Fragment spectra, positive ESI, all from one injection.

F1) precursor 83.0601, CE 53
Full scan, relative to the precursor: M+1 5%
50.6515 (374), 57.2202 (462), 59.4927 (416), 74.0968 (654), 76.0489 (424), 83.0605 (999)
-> The ion is C4H7N2+. This scan alone may not settle the call. Some main peaks are unassigned, so the spectrum may be mixed. RT = 393 s

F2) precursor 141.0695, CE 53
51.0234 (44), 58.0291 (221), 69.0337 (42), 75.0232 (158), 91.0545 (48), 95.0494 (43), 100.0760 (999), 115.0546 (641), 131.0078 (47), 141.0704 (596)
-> The ion is C11H9+. Possibly formed in the source. The spectrum may be mixed. RT = 391 s

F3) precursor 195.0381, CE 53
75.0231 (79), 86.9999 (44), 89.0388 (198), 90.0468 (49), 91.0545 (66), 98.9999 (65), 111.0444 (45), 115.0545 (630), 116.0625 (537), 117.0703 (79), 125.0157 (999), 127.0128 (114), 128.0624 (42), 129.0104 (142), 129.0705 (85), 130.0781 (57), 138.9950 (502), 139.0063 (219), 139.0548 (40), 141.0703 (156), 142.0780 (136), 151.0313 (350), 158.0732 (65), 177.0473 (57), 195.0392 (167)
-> Likely calcium adduct ion: CaC8H13NS+. The spectrum may be mixed. RT = 390 s

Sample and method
Source: Rattus norvegicus
Acquired on: Thermo Q Exactive Orbitrap
Study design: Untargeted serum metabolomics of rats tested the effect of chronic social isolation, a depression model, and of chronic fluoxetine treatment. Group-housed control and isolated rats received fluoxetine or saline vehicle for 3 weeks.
Health: control (group housed)
Material: serum
Treatment: vehicle (saline)
Time: 3 weeks treatment
Sample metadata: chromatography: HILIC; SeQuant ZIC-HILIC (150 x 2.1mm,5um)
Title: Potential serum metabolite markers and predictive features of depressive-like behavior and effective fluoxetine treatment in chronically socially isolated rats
